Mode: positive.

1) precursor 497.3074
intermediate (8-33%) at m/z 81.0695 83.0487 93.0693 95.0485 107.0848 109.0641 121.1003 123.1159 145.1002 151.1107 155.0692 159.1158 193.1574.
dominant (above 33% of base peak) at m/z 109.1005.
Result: Ion C27H45O8+, likely [M+H]+ of C27H44O8; structure open. (p = 0.85). Retention time: 9.5 min.
Peak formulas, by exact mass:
  193.1574 C13H21O+
  159.1158 C12H15+
  155.0692 C8H11O3+
  151.1107 C10H15O+
  145.1002 C11H13+
  123.1159 C9H15+
  121.1003 C9H13+
  109.1005 C8H13+
  109.0641 C7H9O+
  107.0848 C8H11+
  95.0485 C6H7O+
  93.0693 C7H9+
  83.0487 C5H7O+
  81.0695 C6H9+

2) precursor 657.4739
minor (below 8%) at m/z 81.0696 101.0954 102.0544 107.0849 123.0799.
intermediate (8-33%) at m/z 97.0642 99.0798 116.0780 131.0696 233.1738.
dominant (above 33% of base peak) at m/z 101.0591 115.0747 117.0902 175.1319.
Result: Likely PPG (11), CC(O)COC(C)COC(C)COC(C)COC(C)COC(C)COC(C)COC(C)COC(C)COC(C)COC(C)CO (C33H68O12, [M+H]+). Likely class: Organooxygen compounds. (p = 0.83). Retention time: 9.6 min.
Ranked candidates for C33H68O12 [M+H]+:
  PPG (11), CC(O)COC(C)COC(C)COC(C)COC(C)COC(C)COC(C)COC(C)COC(C)COC(C)COC(C)CO 0.83
  other 0.17
Peak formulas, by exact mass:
  233.1738 C12H25O4+
  175.1319 C9H19O3+
  131.0696 C6H11O3+
  123.0799 C8H11O+
  117.0902 C6H13O2+
  115.0747 C6H11O2+
  107.0849 C8H11+
  101.0954 C6H13O+
  101.0591 C5H9O2+
  99.0798 C6H11O+
  97.0642 C6H9O+
  81.0696 C6H9+

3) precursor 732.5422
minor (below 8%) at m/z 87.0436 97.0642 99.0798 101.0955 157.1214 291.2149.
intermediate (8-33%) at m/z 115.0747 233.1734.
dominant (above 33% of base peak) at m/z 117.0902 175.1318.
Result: [M+NH4]+ of C36H74O13; best candidate, uncertain: PPG (12), CC(O)COC(C)COC(C)COC(C)COC(C)COC(C)COC(C)COC(C)COC(C)COC(C)COC(C)COC(C)CO. Likely class: Organooxygen compounds. (p = 0.68). Retention time: 9.6 min.
Ranked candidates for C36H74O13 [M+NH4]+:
  PPG (12), CC(O)COC(C)COC(C)COC(C)COC(C)COC(C)COC(C)COC(C)COC(C)COC(C)COC(C)COC(C)CO 0.68
  OCCCOCCCOCCCOCCCOCCCOCCCOCCCOCCCOCCCOCCCOCCCOCCCO 0.05
  other 0.27
Peak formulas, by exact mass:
  233.1734 C12H25O4+
  175.1318 C9H19O3+
  117.0902 C6H13O2+
  115.0747 C6H11O2+
  101.0955 C6H13O+
  99.0798 C6H11O+

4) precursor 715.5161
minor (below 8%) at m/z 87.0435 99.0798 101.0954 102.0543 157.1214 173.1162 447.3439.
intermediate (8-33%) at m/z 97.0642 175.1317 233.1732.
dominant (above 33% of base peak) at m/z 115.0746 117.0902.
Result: [M+H]+ of C36H74O13; best candidate, uncertain: PPG (12), CC(O)COC(C)COC(C)COC(C)COC(C)COC(C)COC(C)COC(C)COC(C)COC(C)COC(C)COC(C)CO. Likely class: Organooxygen compounds. (p = 0.69). Retention time: 9.6 min.
Ranked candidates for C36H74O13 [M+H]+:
  PPG (12), CC(O)COC(C)COC(C)COC(C)COC(C)COC(C)COC(C)COC(C)COC(C)COC(C)COC(C)COC(C)CO 0.69
  other 0.31
Peak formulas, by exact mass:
  233.1732 C12H25O4+
  175.1317 C9H19O3+
  117.0902 C6H13O2+
  115.0746 C6H11O2+
  101.0954 C6H13O+
  99.0798 C6H11O+
  97.0642 C6H9O+

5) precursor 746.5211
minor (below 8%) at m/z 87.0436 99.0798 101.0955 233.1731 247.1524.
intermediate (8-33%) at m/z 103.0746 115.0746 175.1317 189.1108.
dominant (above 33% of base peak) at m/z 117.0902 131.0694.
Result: Ion C36H76NO14+, likely [M+NH4]+ of C36H72O14; structure open. (p = 0.74). Retention time: 9.6 min.
Ranked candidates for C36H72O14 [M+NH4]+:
  CC(O)COC(C)COC(C)COC(C)COC(C)COC(C)COC(C)COC(C)COC(C)COC(C)COC(C)COC(C)C(=O)O (in silico) 0.10
  CC(O)COC(C)COC(C)COC(C)COC(C)COC(C)COC(C)COC(C)COC(C)COC(C)COC(C)COCCC(=O)O 0.05
  other 0.85
Peak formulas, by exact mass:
  233.1731 C12H25O4+
  189.1108 C9H17O4+
  175.1317 C9H19O3+
  131.0694 C6H11O3+
  117.0902 C6H13O2+
  115.0746 C6H11O2+
  103.0746 C5H11O2+

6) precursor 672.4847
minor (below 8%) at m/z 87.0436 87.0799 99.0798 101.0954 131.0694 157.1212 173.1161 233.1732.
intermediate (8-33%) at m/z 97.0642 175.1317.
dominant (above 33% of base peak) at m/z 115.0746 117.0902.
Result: Ion C33H70NO12+, likely [M+NH4]+ of C33H66O12; structure open. (p = 0.85). Retention time: 9.6 min.
Ranked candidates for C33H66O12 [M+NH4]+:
  CC(O)COC(C)COC(C)COC(C)COC(C)COC(C)COC(C)COC(C)COC(C)COC(C)COCC1CO1 (in silico) 0.13
  other 0.87
Peak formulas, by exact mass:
  233.1732 C12H25O4+
  175.1317 C9H19O3+
  173.1161 C9H17O3+
  117.0902 C6H13O2+
  115.0746 C6H11O2+
  101.0954 C6H13O+
  99.0798 C6H11O+
  97.0642 C6H9O+
  87.0436 C4H7O2+

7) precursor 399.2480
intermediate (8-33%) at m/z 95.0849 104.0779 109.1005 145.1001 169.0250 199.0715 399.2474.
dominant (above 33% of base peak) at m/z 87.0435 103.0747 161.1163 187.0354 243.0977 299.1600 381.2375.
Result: [M+H]+ of C18H39O7P; best candidate, uncertain: Tri(butoxyethyl)phosphate, CCCCOCCOP(=O)(OCCOCCCC)OCCOCCCC. A better scan would help confirm this. (p = 0.61). Retention time: 9.6 min.
Ranked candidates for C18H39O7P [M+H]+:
  Tri(butoxyethyl)phosphate, CCCCOCCOP(=O)(OCCOCCCC)OCCOCCCC 0.61
  other 0.39
Peak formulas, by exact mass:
  399.2474 C18H40O7P+ precursor
  381.2375 C18H38O6P+ loss of H2O
  299.1600 C12H28O6P+
  243.0977 C8H20O6P+
  199.0715 C6H16O5P+
  187.0354 C4H12O6P+
  169.0250 C4H10O5P+
  161.1163 C8H17O3+
  145.1001 C11H13+
  109.1005 C8H13+
  103.0747 C5H11O2+
  95.0849 C7H11+
  87.0435 C4H7O2+

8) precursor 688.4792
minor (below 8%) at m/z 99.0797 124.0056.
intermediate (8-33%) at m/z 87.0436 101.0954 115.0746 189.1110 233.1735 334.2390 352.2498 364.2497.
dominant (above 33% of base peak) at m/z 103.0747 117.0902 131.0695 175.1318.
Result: By mass alone: 131.0695 C6H11O3+, 117.0902 C6H13O2+, 115.0746 C6H11O2+, 103.0747 C5H11O2+, 101.0954 C6H13O+, 99.0797 C6H11O+, 87.0436 C4H7O2+. Formula: undetermined. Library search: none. Retention time: 9.6 min.

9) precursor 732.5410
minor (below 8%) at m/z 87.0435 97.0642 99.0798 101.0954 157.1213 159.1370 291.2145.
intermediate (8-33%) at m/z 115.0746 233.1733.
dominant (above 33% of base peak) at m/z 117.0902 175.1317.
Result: Likely PPG (12), CC(O)COC(C)COC(C)COC(C)COC(C)COC(C)COC(C)COC(C)COC(C)COC(C)COC(C)COC(C)CO (C36H74O13, [M+NH4]+). Likely class: Organooxygen compounds. (p = 0.89). Retention time: 9.7 min.
Ranked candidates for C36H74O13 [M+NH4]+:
  PPG (12), CC(O)COC(C)COC(C)COC(C)COC(C)COC(C)COC(C)COC(C)COC(C)COC(C)COC(C)COC(C)CO 0.89
  other 0.11
Peak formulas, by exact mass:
  233.1733 C12H25O4+
  175.1317 C9H19O3+
  117.0902 C6H13O2+
  115.0746 C6H11O2+
  101.0954 C6H13O+
  99.0798 C6H11O+

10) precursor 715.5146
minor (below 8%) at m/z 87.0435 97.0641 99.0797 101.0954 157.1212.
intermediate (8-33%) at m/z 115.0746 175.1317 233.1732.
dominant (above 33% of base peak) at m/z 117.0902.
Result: [M+H]+ of C36H74O13; best candidate, uncertain: PPG (12), CC(O)COC(C)COC(C)COC(C)COC(C)COC(C)COC(C)COC(C)COC(C)COC(C)COC(C)COC(C)CO. Likely class: Organooxygen compounds. (p = 0.69). Retention time: 9.7 min.
Ranked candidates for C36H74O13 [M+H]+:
  PPG (12), CC(O)COC(C)COC(C)COC(C)COC(C)COC(C)COC(C)COC(C)COC(C)COC(C)COC(C)COC(C)CO 0.69
  other 0.31
Peak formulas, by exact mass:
  233.1732 C12H25O4+
  175.1317 C9H19O3+
  117.0902 C6H13O2+
  115.0746 C6H11O2+
  101.0954 C6H13O+
  99.0797 C6H11O+
  97.0641 C6H9O+

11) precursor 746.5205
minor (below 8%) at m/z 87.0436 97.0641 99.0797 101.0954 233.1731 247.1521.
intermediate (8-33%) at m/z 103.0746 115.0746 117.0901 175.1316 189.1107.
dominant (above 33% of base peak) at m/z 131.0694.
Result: Ion C36H76NO14+, likely [M+NH4]+ of C36H72O14; structure open. (p = 0.74). Retention time: 9.8 min.
Ranked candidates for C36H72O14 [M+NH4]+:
  CC(O)COC(C)COC(C)COC(C)COC(C)COC(C)COC(C)COC(C)COC(C)COC(C)COC(C)COC(C)C(=O)O (in silico) 0.10
  CC(O)COC(C)COC(C)COC(C)COC(C)COC(C)COC(C)COC(C)COC(C)COC(C)COC(C)COCCC(=O)O 0.05
  other 0.85
Peak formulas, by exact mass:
  189.1107 C9H17O4+
  175.1316 C9H19O3+
  131.0694 C6H11O3+
  117.0901 C6H13O2+
  115.0746 C6H11O2+
  103.0746 C5H11O2+

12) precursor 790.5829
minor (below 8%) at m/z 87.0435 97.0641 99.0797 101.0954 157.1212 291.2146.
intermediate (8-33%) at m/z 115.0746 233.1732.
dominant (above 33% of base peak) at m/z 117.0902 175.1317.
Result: Likely CC(O)COC(C)COC(C)COC(C)COC(C)COC(C)COC(C)COC(C)COC(C)COC(C)COC(C)COC(C)COC(C)CO (C39H80O14, [M+NH4]+). Likely class: Organooxygen compounds. (p = 0.76). Retention time: 9.9 min.
Ranked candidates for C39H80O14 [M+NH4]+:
  CC(O)COC(C)COC(C)COC(C)COC(C)COC(C)COC(C)COC(C)COC(C)COC(C)COC(C)COC(C)COC(C)CO 0.76
  other 0.24
Peak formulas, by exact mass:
  233.1732 C12H25O4+
  175.1317 C9H19O3+
  117.0902 C6H13O2+
  115.0746 C6H11O2+
  101.0954 C6H13O+
  99.0797 C6H11O+

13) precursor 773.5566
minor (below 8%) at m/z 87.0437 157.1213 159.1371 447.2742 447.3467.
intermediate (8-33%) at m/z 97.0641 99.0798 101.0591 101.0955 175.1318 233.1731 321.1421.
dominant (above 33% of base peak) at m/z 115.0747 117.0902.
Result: [M+H]+ of C39H80O14; best candidate, uncertain: CC(O)COC(C)COC(C)COC(C)COC(C)COC(C)COC(C)COC(C)COC(C)COC(C)COC(C)COC(C)COC(C)CO. Likely class: Organooxygen compounds. (p = 0.62). Retention time: 10.0 min.
Ranked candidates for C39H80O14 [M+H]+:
  CC(O)COC(C)COC(C)COC(C)COC(C)COC(C)COC(C)COC(C)COC(C)COC(C)COC(C)COC(C)COC(C)CO 0.62
  other 0.38
Peak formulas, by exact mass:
  233.1731 C12H25O4+
  175.1318 C9H19O3+
  157.1213 C9H17O2+
  117.0902 C6H13O2+
  115.0747 C6H11O2+
  101.0955 C6H13O+
  101.0591 C5H9O2+
  99.0798 C6H11O+
  97.0641 C6H9O+

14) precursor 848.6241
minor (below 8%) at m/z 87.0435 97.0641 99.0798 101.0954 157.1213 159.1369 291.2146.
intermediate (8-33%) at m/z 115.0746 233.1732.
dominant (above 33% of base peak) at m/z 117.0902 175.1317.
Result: Likely CC(O)COC(C)COC(C)COC(C)COC(C)COC(C)COC(C)COC(C)COC(C)COC(C)COC(C)COC(C)COC(C)COC(C)CO (C42H86O15, [M+NH4]+). Likely class: Organooxygen compounds. (p = 0.78). Retention time: 10.1 min.
Ranked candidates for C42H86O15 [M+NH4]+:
  CC(O)COC(C)COC(C)COC(C)COC(C)COC(C)COC(C)COC(C)COC(C)COC(C)COC(C)COC(C)COC(C)COC(C)CO 0.78
  other 0.22
Peak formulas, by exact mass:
  233.1732 C12H25O4+
  175.1317 C9H19O3+
  157.1213 C9H17O2+
  117.0902 C6H13O2+
  115.0746 C6H11O2+
  101.0954 C6H13O+
  99.0798 C6H11O+
  87.0435 C4H7O2+

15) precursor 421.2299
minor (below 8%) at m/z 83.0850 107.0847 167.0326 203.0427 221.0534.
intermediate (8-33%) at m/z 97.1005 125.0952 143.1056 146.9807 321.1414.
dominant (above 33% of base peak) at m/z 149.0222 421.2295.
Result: Ion C18H39NaO7P+, likely [M+Na]+ of C18H39O7P; structure open. Likely class: Organic phosphoric acids and derivatives. (p = 0.93). Retention time: 10.7 min.
Ranked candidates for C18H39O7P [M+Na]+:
  Tri(butoxyethyl)phosphate, CCCCOCCOP(=O)(OCCOCCCC)OCCOCCCC 0.36
  tris[2-(2-methylpropoxy)ethyl] phosphate, CC(C)COCCOP(=O)(OCCOCC(C)C)OCCOCC(C)C 0.07
  other 0.57
Peak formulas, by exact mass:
  421.2295 C18H39NaO7P+ precursor
  321.1414 C12H27NaO6P+
  146.9807 C2H5NaO4P+
  143.1056 C8H15O2+
  125.0952 C8H13O+
  97.1005 C7H13+
  83.0850 C6H11+

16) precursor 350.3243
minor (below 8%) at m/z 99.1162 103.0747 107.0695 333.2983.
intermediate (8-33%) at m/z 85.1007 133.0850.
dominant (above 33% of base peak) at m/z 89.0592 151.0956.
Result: Tentatively 2-[2-(2-tridecoxyethoxy)ethoxy]ethanol, CCCCCCCCCCCCCOCCOCCOCCO or a related isomer (C19H40O4, [M+NH4]+). Likely class: Organooxygen compounds. (p = 0.56). Retention time: 10.9 min.
Ranked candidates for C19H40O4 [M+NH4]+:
  2-[2-(2-tridecoxyethoxy)ethoxy]ethanol, CCCCCCCCCCCCCOCCOCCOCCO 0.56
  other 0.44
Peak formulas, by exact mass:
  333.2983 C19H41O4+ loss of NH3
  151.0956 C6H15O4+
  107.0695 C4H11O3+
  103.0747 C5H11O2+
  85.1007 C6H13+

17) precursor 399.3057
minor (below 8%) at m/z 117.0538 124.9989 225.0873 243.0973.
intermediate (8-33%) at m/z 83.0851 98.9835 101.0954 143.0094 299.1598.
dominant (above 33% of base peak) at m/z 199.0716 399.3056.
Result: Tentative composition C21H44NaO5+. Another ion of the same compound would help confirm this. Retention time: 10.9 min.

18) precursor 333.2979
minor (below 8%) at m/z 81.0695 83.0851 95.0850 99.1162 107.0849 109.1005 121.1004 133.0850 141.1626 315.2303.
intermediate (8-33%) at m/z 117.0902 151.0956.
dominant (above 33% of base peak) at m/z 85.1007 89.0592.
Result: Tentatively 2-[2-(2-tridecoxyethoxy)ethoxy]ethanol, CCCCCCCCCCCCCOCCOCCOCCO or a related isomer (C19H40O4, [M+H]+). Likely class: Organooxygen compounds. (p = 0.50). Retention time: 10.9 min.
Ranked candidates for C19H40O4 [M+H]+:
  1-[1-(1-decoxypropan-2-yloxy)propan-2-yloxy]propan-2-ol, CCCCCCCCCCOCC(C)OCC(C)OCC(C)O 0.26
  2-[2-(2-tridecoxyethoxy)ethoxy]ethanol, CCCCCCCCCCCCCOCCOCCOCCO 0.11
  CC(CO)OCC(C)OCC(C)OC(C)(C)C(C)CC(C)(C)C 0.03
  other 0.60
Peak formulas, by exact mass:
  151.0956 C6H15O4+
  141.1626 C10H21+
  121.1004 C9H13+
  117.0902 C6H13O2+
  109.1005 C8H13+
  107.0849 C8H11+
  99.1162 C7H15+
  95.0850 C7H11+
  85.1007 C6H13+
  83.0851 C6H11+
  81.0695 C6H9+

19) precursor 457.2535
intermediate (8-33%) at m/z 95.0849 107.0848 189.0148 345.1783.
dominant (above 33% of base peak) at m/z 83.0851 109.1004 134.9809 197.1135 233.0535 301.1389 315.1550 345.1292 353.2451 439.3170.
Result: By mass alone: 109.1004 C8H13+, 107.0848 C8H11+, 95.0849 C7H11+, 83.0851 C6H11+. Formula: undetermined. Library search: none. Retention time: 11.1 min.

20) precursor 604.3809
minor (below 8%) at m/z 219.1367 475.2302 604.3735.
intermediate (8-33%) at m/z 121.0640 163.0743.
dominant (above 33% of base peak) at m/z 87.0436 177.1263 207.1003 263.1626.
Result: Likely Cc1cc(CCC(=O)OCCOCCOCCOC(=O)CCc2cc(C)c(O)c(C(C)(C)C)c2)cc(C(C)(C)C)c1O (C34H50O8, [M+NH4]+). Likely class: Benzene and substituted derivatives. (p = 0.85). Retention time: 11.1 min.
Ranked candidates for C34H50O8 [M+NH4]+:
  Cc1cc(CCC(=O)OCCOCCOCCOC(=O)CCc2cc(C)c(O)c(C(C)(C)C)c2)cc(C(C)(C)C)c1O 0.85
  other 0.15
Peak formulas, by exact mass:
  604.3735 C34H54NO8+ precursor
  263.1626 C16H23O3+
  219.1367 C14H19O2+
  207.1003 C12H15O3+
  177.1263 C12H17O+
  163.0743 C10H11O2+
  121.0640 C8H9O+
  87.0436 C4H7O2+

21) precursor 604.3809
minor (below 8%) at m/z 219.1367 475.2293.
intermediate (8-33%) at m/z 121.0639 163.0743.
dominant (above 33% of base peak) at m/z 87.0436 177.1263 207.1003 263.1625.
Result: Likely Cc1cc(CCC(=O)OCCOCCOCCOC(=O)CCc2cc(C)c(O)c(C(C)(C)C)c2)cc(C(C)(C)C)c1O (C34H50O8, [M+NH4]+). Likely class: Benzene and substituted derivatives. (p = 0.85). Retention time: 11.2 min.
Ranked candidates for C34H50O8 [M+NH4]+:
  Cc1cc(CCC(=O)OCCOCCOCCOC(=O)CCc2cc(C)c(O)c(C(C)(C)C)c2)cc(C(C)(C)C)c1O 0.85
  other 0.15
Peak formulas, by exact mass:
  263.1625 C16H23O3+
  219.1367 C14H19O2+
  207.1003 C12H15O3+
  177.1263 C12H17O+
  163.0743 C10H11O2+
  121.0639 C8H9O+
  87.0436 C4H7O2+

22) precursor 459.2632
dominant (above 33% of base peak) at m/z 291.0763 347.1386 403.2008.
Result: Tentative composition C27H40O4P+. (p = 0.54). Retention time: 11.3 min.
Peak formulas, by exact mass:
  403.2008 C23H32O4P+ loss of C4H8
  347.1386 C19H24O4P+
  291.0763 C15H16O4P+

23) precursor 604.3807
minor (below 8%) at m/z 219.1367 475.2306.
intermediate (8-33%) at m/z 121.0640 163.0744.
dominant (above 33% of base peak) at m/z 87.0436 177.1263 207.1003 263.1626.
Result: Likely Cc1cc(CCC(=O)OCCOCCOCCOC(=O)CCc2cc(C)c(O)c(C(C)(C)C)c2)cc(C(C)(C)C)c1O (C34H50O8, [M+NH4]+). Likely class: Benzene and substituted derivatives. (p = 0.85). Retention time: 11.3 min.
Ranked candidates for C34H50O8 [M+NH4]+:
  Cc1cc(CCC(=O)OCCOCCOCCOC(=O)CCc2cc(C)c(O)c(C(C)(C)C)c2)cc(C(C)(C)C)c1O 0.85
  other 0.15
Peak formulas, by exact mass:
  263.1626 C16H23O3+
  219.1367 C14H19O2+
  207.1003 C12H15O3+
  177.1263 C12H17O+
  163.0744 C10H11O2+
  121.0640 C8H9O+
  87.0436 C4H7O2+

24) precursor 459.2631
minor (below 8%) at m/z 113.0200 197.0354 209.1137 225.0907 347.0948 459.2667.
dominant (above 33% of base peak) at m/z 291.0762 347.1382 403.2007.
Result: Tentative composition C27H40O4P+. (p = 0.54). Retention time: 11.4 min.
Peak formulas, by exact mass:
  459.2667 C27H40O4P+ precursor
  403.2007 C23H32O4P+ loss of C4H8
  347.1382 C19H24O4P+
  291.0762 C15H16O4P+

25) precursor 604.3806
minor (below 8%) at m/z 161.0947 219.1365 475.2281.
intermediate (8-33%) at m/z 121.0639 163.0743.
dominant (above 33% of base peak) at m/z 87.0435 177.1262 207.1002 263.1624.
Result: Likely Cc1cc(CCC(=O)OCCOCCOCCOC(=O)CCc2cc(C)c(O)c(C(C)(C)C)c2)cc(C(C)(C)C)c1O (C34H50O8, [M+NH4]+). Likely class: Benzene and substituted derivatives. (p = 0.85). Retention time: 11.4 min.
Ranked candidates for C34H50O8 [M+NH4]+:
  Cc1cc(CCC(=O)OCCOCCOCCOC(=O)CCc2cc(C)c(O)c(C(C)(C)C)c2)cc(C(C)(C)C)c1O 0.85
  other 0.15
Peak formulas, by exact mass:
  263.1624 C16H23O3+
  219.1365 C14H19O2+
  207.1002 C12H15O3+
  177.1262 C12H17O+
  163.0743 C10H11O2+
  121.0639 C8H9O+
  87.0435 C4H7O2+

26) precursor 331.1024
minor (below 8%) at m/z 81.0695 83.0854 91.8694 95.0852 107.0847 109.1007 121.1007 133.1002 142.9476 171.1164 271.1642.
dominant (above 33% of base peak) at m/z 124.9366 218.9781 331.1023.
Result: By mass alone: 109.1007 C8H13+, 107.0847 C8H11+, 95.0852 C7H11+, 81.0695 C6H9+. Formula: undetermined. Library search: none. Retention time: 11.5 min.

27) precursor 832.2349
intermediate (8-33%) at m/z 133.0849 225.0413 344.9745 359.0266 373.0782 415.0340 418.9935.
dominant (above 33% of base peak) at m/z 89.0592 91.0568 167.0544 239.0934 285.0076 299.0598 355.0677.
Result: Likely siloxane background ion. (p = 0.95). Retention time: 11.5 min.

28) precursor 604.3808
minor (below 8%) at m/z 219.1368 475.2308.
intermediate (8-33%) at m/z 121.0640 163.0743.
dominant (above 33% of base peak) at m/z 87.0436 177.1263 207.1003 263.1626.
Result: Likely Cc1cc(CCC(=O)OCCOCCOCCOC(=O)CCc2cc(C)c(O)c(C(C)(C)C)c2)cc(C(C)(C)C)c1O (C34H50O8, [M+NH4]+). Likely class: Benzene and substituted derivatives. (p = 0.85). Retention time: 11.5 min.
Ranked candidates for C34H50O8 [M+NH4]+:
  Cc1cc(CCC(=O)OCCOCCOCCOC(=O)CCc2cc(C)c(O)c(C(C)(C)C)c2)cc(C(C)(C)C)c1O 0.85
  other 0.15
Peak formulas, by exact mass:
  263.1626 C16H23O3+
  219.1368 C14H19O2+
  207.1003 C12H15O3+
  177.1263 C12H17O+
  163.0743 C10H11O2+
  121.0640 C8H9O+
  87.0436 C4H7O2+

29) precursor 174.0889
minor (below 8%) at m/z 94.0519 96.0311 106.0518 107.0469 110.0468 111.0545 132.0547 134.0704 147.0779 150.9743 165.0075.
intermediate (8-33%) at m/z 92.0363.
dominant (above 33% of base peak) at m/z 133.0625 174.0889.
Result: Precursor loses HCN to 147.0779. By mass alone: 132.0547 C7H6N3+. Formula: undetermined. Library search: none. Retention time: 11.5 min.

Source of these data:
Source given for the study: environmental samples
Acquired on: Q Exactive
Preparation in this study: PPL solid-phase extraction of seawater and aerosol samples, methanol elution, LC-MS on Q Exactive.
Time: bloom 2B
Extract: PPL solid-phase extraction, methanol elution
Dataset: IIN - MART2018 Sea Spray Aerosol
